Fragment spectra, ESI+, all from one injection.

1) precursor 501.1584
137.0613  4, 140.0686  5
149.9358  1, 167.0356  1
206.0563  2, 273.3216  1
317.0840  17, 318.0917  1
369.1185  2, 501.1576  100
Tentatively Kelampayoside A, COc1cc(OC2OC(COC3OCC(O)(CO)C3O)C(O)C(O)C2O)cc(OC)c1OC or a related isomer (C20H30O13, [M+Na]+). A better scan would help confirm this. RT 0.8 min.
Possible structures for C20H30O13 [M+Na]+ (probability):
- Kelampayoside A, COc1cc(OC2OC(COC3OCC(O)(CO)C3O)C(O)C(O)C2O)cc(OC)c1OC, p=13%
- COc1cc(OC2OC(COC3OCC(O)C(O)C3O)C(O)C(O)C2O)cc(OC)c1OC, p=4%
- not listed, p=83%

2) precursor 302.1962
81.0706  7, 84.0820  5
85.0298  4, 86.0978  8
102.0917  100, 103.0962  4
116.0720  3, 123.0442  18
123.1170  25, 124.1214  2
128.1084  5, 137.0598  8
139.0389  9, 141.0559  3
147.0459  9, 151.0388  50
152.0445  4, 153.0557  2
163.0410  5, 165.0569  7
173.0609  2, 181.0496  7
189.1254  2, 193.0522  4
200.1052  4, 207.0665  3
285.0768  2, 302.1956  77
[M+H]+ of C15H27NO5, probably CC1(C)CC(OC(=O)CCC(=O)O)CC(C)(C)N1CCO. RT 0.8 min.
Possible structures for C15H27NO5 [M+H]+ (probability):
- CC1(C)CC(OC(=O)CCC(=O)O)CC(C)(C)N1CCO, p=70%
- not listed, p=30%

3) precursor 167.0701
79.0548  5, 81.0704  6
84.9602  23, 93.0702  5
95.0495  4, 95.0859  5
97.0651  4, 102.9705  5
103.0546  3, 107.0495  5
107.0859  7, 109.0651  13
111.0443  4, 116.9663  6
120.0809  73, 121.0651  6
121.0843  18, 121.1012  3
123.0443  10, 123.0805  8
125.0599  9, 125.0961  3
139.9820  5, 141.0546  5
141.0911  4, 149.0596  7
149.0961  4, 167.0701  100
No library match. No confident formula. Neutral losses: C2H2O to 125.0599, CO2 to 123.0805. Fragments with one fitting formula: 125.0599 C7H9O2+, 123.0443 C7H7O2+, 109.0651 C7H9O+. RT 0.8 min.

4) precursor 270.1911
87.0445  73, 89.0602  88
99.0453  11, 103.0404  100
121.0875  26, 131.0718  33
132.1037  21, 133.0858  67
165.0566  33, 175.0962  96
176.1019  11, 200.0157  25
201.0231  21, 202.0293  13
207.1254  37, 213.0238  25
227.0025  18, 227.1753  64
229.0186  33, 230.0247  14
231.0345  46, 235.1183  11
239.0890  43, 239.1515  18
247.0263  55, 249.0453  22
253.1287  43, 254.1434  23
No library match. No confident formula. RT 0.8 min.

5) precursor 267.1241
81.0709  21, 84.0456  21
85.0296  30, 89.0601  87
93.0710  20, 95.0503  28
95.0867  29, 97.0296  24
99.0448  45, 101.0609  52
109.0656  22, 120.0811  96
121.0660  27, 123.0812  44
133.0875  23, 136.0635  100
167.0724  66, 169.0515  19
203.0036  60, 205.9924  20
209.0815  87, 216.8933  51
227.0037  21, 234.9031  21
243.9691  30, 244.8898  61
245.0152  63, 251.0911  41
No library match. No confident formula. Neutral losses: C6H10O4 to 121.0660. Fragments with one fitting formula: 120.0811 C8H10N+, 99.0448 C5H7O2+, 89.0601 C4H9O2+. Often a marker: 120.0811 (phenylalanine immonium), 89.0601 (polyethylene glycol unit); isomers are possible. RT 0.8 min.

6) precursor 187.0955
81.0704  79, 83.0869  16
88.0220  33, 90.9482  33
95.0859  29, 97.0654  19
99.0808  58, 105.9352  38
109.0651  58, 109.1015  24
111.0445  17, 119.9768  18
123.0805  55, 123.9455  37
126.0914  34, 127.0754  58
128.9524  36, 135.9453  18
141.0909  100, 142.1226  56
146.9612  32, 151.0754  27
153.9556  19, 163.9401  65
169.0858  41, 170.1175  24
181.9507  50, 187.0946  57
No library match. No confident formula. Neutral losses: H2O to 169.0858, CH2O2 to 141.0909, C2H4O2 to 127.0754, CH2O2 + H2O to 123.0805. Fragments with one fitting formula: 141.0909 C8H13O2+, 127.0754 C7H11O2+, 81.0704 C6H9+. RT 0.8 min.

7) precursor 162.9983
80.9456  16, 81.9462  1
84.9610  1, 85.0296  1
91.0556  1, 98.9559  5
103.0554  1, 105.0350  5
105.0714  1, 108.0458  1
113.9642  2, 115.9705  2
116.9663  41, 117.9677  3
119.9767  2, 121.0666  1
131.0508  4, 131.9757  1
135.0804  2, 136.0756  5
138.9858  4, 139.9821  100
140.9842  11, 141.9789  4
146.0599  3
Reads as inorganic or metal-containing ion. RT 0.8 min.

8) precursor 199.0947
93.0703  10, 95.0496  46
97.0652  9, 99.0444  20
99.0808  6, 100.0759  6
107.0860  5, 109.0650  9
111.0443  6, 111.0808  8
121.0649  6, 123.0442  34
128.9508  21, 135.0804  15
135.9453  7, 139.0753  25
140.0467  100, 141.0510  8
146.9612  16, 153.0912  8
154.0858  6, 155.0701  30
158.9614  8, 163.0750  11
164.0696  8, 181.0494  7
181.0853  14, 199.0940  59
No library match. No confident formula. Neutral losses: H2O to 181.0853, 2 H2O to 163.0750. Fragments with one fitting formula: 155.0701 C8H11O3+, 135.0804 C9H11O+, 123.0442 C7H7O2+. RT 0.8 min.

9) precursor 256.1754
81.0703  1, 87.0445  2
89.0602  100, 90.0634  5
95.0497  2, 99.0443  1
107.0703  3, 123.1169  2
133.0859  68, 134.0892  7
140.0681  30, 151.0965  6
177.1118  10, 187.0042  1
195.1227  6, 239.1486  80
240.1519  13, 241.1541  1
[M+NH4]+ of C10H22O6, probably pentaethylene glycol, OCCOCCOCCOCCOCCO. Class: Organooxygen compounds. RT 0.8 min.
Possible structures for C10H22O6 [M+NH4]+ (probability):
- pentaethylene glycol, OCCOCCOCCOCCOCCO, p=90%
- not listed, p=10%

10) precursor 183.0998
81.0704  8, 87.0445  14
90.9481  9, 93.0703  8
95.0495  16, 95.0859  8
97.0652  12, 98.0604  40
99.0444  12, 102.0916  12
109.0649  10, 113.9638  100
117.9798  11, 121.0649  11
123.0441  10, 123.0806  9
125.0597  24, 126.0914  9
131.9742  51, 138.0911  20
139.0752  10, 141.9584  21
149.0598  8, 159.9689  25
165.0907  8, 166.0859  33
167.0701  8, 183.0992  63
The ion is C6H11N6O+. Much of the strong signal is not assigned to this ion. RT 0.8 min.

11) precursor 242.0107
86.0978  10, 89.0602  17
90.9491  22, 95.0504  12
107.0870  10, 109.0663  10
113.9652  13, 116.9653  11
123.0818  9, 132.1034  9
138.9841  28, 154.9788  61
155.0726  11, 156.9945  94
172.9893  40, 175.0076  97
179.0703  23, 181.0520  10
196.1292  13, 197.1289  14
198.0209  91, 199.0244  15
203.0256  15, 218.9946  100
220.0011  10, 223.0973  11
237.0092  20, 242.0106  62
Reads as iron adduct ion (FeC8H12NO4+). RT 0.8 min.

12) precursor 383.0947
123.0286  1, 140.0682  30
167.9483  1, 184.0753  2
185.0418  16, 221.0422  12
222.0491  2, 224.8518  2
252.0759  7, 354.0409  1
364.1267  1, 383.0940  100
The ion is C15H20NaO10+. RT 0.8 min.

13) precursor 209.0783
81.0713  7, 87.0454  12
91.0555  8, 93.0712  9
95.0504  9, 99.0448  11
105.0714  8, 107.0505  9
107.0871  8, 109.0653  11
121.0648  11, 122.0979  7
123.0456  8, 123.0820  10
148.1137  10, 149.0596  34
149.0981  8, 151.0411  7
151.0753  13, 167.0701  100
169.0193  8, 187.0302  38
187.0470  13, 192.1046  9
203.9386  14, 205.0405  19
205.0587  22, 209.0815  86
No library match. No confident formula. Fragments with one fitting formula: 109.0653 C7H9O+, 99.0448 C5H7O2+. RT 0.8 min.

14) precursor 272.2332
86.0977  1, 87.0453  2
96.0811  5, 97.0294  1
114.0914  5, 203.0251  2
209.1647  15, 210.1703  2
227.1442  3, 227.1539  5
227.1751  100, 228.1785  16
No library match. Candidate ion formulas, none certain: C14H30N3O2+, score 0.51. The first would be C14H29N3O2 as [M+H]+. Neutral losses: C2H7N to 227.1751. Fragments with one fitting formula: 114.0914 C6H12NO+, 96.0811 C6H10N+. RT 0.8 min.

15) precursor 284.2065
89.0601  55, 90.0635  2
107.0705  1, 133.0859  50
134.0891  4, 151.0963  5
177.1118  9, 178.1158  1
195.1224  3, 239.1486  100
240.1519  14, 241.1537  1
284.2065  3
[M+NH4]+ of C12H26O6; best candidate, uncertain: 3,6,9,12,15-Pentaoxaheptadecan-1-ol, CCOCCOCCOCCOCCOCCO. Class: Organooxygen compounds. RT 0.9 min.
Possible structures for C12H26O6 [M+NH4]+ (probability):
- 3,6,9,12,15-Pentaoxaheptadecan-1-ol, CCOCCOCCOCCOCCOCCO, p=55%
- not listed, p=45%

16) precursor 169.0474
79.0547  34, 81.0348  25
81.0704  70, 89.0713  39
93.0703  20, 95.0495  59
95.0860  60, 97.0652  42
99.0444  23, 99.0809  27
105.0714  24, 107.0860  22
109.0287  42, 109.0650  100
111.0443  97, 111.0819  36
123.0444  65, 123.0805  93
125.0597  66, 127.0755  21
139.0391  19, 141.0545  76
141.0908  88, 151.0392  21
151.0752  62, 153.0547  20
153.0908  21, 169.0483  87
Tentative composition C6H10NaO4+. A better scan would help confirm this. RT 0.9 min.

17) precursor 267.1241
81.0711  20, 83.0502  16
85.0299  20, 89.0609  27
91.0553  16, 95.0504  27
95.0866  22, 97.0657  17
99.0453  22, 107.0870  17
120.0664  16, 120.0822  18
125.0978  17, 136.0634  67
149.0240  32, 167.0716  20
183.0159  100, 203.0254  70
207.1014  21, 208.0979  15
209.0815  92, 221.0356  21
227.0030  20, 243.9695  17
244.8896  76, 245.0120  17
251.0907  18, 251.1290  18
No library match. No confident formula. RT 0.9 min.

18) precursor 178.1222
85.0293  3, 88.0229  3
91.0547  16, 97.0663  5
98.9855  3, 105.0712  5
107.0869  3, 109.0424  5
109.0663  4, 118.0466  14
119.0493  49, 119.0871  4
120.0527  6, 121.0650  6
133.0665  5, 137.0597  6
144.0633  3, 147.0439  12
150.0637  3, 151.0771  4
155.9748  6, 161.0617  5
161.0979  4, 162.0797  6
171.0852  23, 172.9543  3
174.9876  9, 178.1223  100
Tentative composition C11H16NO+. RT 0.9 min.

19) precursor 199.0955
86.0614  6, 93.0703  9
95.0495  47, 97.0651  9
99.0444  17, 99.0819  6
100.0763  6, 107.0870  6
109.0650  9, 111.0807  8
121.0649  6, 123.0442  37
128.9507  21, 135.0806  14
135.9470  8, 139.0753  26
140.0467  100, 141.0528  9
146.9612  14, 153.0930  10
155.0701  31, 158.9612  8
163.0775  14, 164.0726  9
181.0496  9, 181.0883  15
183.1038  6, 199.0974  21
Ion C10H15O4+, likely [M+H]+ of C10H14O4; structure open. A better scan would help confirm this. RT 0.9 min.

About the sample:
Source given for the study: environmental samples
Acquired on: Q Exactive
Preparation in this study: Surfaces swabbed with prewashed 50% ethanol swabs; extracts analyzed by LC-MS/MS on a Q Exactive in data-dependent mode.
Material: surface swab
Setting: roommates apartment
Extract: 50% ethanol swab
Data set: MS Human Habitat Group 4
Tags: Room, floor, furniture, environment
Repository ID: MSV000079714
